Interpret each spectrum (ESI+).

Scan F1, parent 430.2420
strong (>30%): 216.121 [C10H18NO4+] 159.062 115.037 [C5H7O3+] 123.116 [C9H15+] 99.043 [C5H7O2+] 102.092 [C5H12NO+]
medium (5-30%): 217.123 87.049 162.073 242.135 123.050 116.045 176.086 65.938 202.047 114.058 218.127 214.862 359.936 417.760 161.197 143.977 160.067 296.202 [C20H26NO+] 415.874 182.190 [C12H24N+] 128.109 158.964 78.001 85.900 216.057 243.133 114.955 125.121 218.754 95.080
-> [M+H]+ of C21H35NO8, probably COC(=O)CCC(=O)OCCN1C(C)(C)CC(OC(=O)CCC(=O)OC)CC1(C)C. A better scan would help confirm this. Eluted at 3.4 min.
Possible structures for C21H35NO8 [M+H]+ (probability): COC(=O)CCC(=O)OCCN1C(C)(C)CC(OC(=O)CCC(=O)OC)CC1(C)C 0.73; other 0.27

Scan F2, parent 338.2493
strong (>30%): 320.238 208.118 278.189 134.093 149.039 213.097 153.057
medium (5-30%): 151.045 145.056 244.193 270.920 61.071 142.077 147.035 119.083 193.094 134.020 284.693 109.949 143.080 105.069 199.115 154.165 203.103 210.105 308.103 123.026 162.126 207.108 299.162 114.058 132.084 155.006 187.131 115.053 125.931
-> Tentatively suloctidil, CCCCCCCCNC(C)C(O)c1ccc(SC(C)C)cc1 (C20H35NOS, [M+H]+). Some main peaks are unassigned, so the spectrum may be mixed. Eluted at 5.0 min.

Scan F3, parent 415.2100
strong (>30%): 133.064 [C9H9O+]
medium (5-30%): 105.067 202.105 151.076 [C9H11O2+] 107.088 341.325 134.068 102.093 123.109 84.890 104.915 255.229 340.315 82.970 183.107 251.109 [C17H15O2+] 119.083 327.848 122.065 145.043 103.050 113.059 [C6H9O2+] 220.920 106.076 131.066 263.192 278.321 368.150 75.928 189.900 239.125 [C13H19O4+] 322.122
weak (<5%): 54.967 197.118 [C11H17O3+] 276.058 355.213
-> Ion formula probably C24H31O6+. A better scan would help confirm this. Eluted at 5.7 min.

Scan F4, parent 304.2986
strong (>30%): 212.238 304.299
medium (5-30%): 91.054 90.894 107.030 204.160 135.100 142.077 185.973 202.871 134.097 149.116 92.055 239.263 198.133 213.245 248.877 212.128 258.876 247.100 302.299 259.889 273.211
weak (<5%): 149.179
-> The ion is C21H38N+. Eluted at 5.4 min.

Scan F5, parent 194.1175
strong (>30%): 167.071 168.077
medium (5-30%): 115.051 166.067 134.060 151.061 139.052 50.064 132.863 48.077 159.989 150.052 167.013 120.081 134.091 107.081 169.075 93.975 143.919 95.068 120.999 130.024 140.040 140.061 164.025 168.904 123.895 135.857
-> Ion formula probably C11H16NO2+. Some main peaks are unassigned, so the spectrum may be mixed. Eluted at 5.1 min.

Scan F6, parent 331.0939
strong (>30%): 274.072 [C14H13ClN3O+ loss of C2H3NO] 331.096 [C16H16ClN4O2+ precursor]
medium (5-30%): 275.074 164.028 298.081 205.047 [C6H10ClN4O2+] 247.064 [C13H12ClN2O+ loss of C3H4N2O] 276.068 246.081 [C13H13ClN3+ loss of C3H3NO2] 258.045 [C13H9ClN3O+ loss of C3H7NO] 259.044 166.014 [C7H5ClN3+] 149.016 [C9H6Cl+] 203.032 [C6H8ClN4O2+] 259.066 201.042 277.071 [C14H14ClN2O2+ loss of C2H2N2] 244.015 [C13H7ClNO2+ loss of C3H9N3] 163.030 308.913 260.042 272.073 128.060 260.907 270.082 [C15H13ClN3+ loss of CH3NO2] 312.298 195.230 248.071 296.127 129.061 139.014 178.039 269.075 167.039 235.058 316.098
-> Tentatively 8-(3-chlorostyryl)caffeine, Cn1c(=O)c2c(nc(C=Cc3cccc(Cl)c3)n2C)n(C)c1=O (C16H15ClN4O2, [M+H]+). Class: Imidazopyrimidines. Eluted at 4.9 min.
Possible structures for C16H15ClN4O2 [M+H]+ (probability): 8-(3-chlorostyryl)caffeine, Cn1c(=O)c2c(nc(C=Cc3cccc(Cl)c3)n2C)n(C)c1=O 0.60; Cn1c(=O)c2nc(C=Cc3cccc(Cl)c3)n(C)c2n(C)c1=O 0.07; Cn1c(=O)c2c(nc(C=Cc3ccc(Cl)cc3)n2C)n(C)c1=O 0.06; other 0.27

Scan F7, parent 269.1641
strong (>30%): 152.062 167.086 [C13H11+] 165.070 [C13H9+] 166.078 115.055 [C9H7+]
medium (5-30%): 117.068 91.053 [C7H7+] 92.059 141.068 [C11H9+] 148.943 155.046 145.051 185.103 143.059 [C9H7N2+] 212.137 142.070 154.073 198.123 208.908 116.108 [C6H14NO+] 157.072 167.987 154.056 193.100 [C15H13+ loss of C2H8N2O] 194.108 137.015 97.988 168.095 101.021 149.026 150.048 179.087 [C14H11+ loss of C3H10N2O] 117.992 200.945 84.874 147.076
-> Likely formula C17H20N2O ([M+H]+, ion C17H21N2O+). Class: Benzene and substituted derivatives. Eluted at 3.7 min.
Possible structures for C17H20N2O [M+H]+ (probability): 2-(3,3-diphenylpropylamino)acetamide, NC(=O)CNCCC(c1ccccc1)c1ccccc1 0.43; other 0.57

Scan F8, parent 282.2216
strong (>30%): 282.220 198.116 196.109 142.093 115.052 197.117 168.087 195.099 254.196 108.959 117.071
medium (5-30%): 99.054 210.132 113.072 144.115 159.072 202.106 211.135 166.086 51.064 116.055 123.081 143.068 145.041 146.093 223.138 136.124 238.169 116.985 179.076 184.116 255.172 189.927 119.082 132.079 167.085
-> Ion formula probably C20H28N+. A better scan would help confirm this. Some main peaks are unassigned, so the spectrum may be mixed. Eluted at 4.9 min.

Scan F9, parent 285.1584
strong (>30%): 124.111 [C8H14N+] 285.158 [C17H21N2O2+ precursor] 173.069 [C10H9N2O+] 144.043 [C9H6NO+]
medium (5-30%): 240.030 142.121 [C8H16NO+] 152.999 125.115 109.087 102.091 [C5H12NO+] 211.106 118.065 [C8H8N+] 107.083 145.049 96.090 165.924 206.024 123.114 95.078 93.071 [C7H9+] 185.117 207.035 123.990 172.838 225.048 91.053 [C7H7+] 183.026 237.000 94.070 108.089 197.022
-> [M+H]+ of C17H20N2O2; a weak lead is tropisetron, CN1C2CCC1CC(OC(=O)c1c[nH]c3ccccc13)C2 or something close to it. Class: Indoles and derivatives. Eluted at 3.4 min.
Possible structures for C17H20N2O2 [M+H]+ (probability): CN1C2CCC1CC(OC(=O)C1C=Nc3ccccc31)C2 0.19; tropisetron, CN1C2CCC1CC(OC(=O)c1c[nH]c3ccccc13)C2 0.15; other 0.66

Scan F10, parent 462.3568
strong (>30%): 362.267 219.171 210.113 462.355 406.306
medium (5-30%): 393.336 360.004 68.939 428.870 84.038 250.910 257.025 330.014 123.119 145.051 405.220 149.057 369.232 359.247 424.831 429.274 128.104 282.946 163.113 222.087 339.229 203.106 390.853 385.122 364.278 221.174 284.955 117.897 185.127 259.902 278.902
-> Ion formula probably C28H48NO4+. Some main peaks are unassigned, so the spectrum may be mixed. Eluted at 4.8 min.

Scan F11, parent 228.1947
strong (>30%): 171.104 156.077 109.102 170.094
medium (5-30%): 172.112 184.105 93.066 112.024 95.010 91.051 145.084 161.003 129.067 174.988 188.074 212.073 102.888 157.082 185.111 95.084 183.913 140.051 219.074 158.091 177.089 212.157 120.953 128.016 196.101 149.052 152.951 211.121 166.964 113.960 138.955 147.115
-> Ion formula probably C13H26NO2+. A better scan would help confirm this. Some main peaks are unassigned, so the spectrum may be mixed. Eluted at 4.7 min.

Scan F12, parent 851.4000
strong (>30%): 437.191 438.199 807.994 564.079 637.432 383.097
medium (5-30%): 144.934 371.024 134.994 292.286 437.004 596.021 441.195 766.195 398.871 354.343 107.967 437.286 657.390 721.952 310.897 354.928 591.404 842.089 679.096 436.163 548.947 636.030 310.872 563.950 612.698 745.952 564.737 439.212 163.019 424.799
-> Ion formula probably C48H60NaO12+. A better scan would help confirm this. Some main peaks are unassigned, so the spectrum may be mixed. Eluted at 5.3 min.

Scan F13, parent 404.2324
strong (>30%): 404.236 [C25H30N3O2+ precursor] 222.124 [C11H16N3O2+] 312.167 [C18H22N3O2+ loss of C7H8] 296.167 [C19H22NO2+] 313.175 91.052 [C7H7+] 259.134 268.183 [C17H22N3+] 329.219 228.224 158.096 [C11H12N+] 209.115 236.066 360.241 [C24H30N3+ loss of CO2] 225.134 314.197 271.825 221.047 194.091 [C9H12N3O2+] 207.097 211.121 [C14H15N2+] 223.123 [C15H15N2+] 97.079 220.099 170.046 234.128 [C17H16N+] 362.213 [C24H28NO2+ loss of CH2N2]
medium (5-30%): 180.082 [C13H10N+] 298.859 123.121 217.895 145.092 229.995 239.162 253.153 282.136
-> Tentatively metergoline, CN1CC(CNC(=O)OCc2ccccc2)CC2c3cccc4c3c(cn4C)CC21 (C25H29N3O2, [M+H]+). Eluted at 4.3 min.
Possible structures for C25H29N3O2 [M+H]+ (probability): metergoline, CN1CC(CNC(=O)OCc2ccccc2)CC2c3cccc4c3c(cn4C)CC21 0.58; other 0.42

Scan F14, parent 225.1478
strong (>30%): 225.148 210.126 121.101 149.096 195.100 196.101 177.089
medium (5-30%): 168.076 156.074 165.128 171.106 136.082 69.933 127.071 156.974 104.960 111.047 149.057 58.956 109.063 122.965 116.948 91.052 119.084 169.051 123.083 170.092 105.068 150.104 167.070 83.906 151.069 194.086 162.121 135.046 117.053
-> Ion formula probably C13H21O3+. Some main peaks are unassigned, so the spectrum may be mixed. Eluted at 4.7 min.

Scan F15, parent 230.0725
strong (>30%): 167.072 230.070 [C14H13ClN+ precursor]
medium (5-30%): 202.038 118.062 201.032 194.096 [C14H12N+ loss of HCl] 214.039 [C13H9ClN+ loss of CH4] 168.075 203.027 166.065 [C12H8N+ loss of C2H5Cl] 125.017 [C7H6Cl+] 180.077 123.114 154.061 69.911
weak (<5%): 99.062 156.860 132.904 140.048 [C10H6N+ loss of C4H7Cl] 54.928 97.076 126.018 195.101 117.058 192.086 204.040
-> Ion formula probably C14H13ClN+. May be an in-source fragment. Eluted at 3.4 min.

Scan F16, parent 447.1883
strong (>30%): 113.107 [C6H13N2+] 141.138 [C8H17N2+] 319.053 [C15H15N2O2S2+]
medium (5-30%): 212.054 182.040 104.848 213.167 [C13H25S+] 347.097 [C16H19N4OS2+] 265.076 111.087 243.037 [C8H11N4OS2+] 288.081 209.104 180.081 213.004 [C9H9O2S2+] 168.074 [C7H10N3O2+] 211.048 [C12H7N2O2+] 264.152 224.049 226.055 291.150 295.154 239.070 319.252 114.111 128.944 253.043 254.079 116.108 [C6H14NO+] 178.065 179.082 [C9H11N2O2+] 221.112 328.915 142.141 289.167 123.112
-> [M+H]+ of C22H30N4O2S2, probably Thioproperazine, CN1CCN(CCCN2c3ccccc3Sc3ccc(S(=O)(=O)N(C)C)cc32)CC1. Class: Benzothiazines. Eluted at 4.0 min.
Possible structures for C22H30N4O2S2 [M+H]+ (probability): Thioproperazine, CN1CCN(CCCN2c3ccccc3Sc3ccc(S(=O)(=O)N(C)C)cc32)CC1 0.79; CN1CCN(CCCN2c3ccccc3Sc3cc(S(=O)(=O)N(C)C)ccc32)CC1 0.05; other 0.16

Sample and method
Acquired on: maXis
Sample: dose: 10 µM; run type: standard; extract: methanol
Dataset: NIH Pharmacologically Active Library
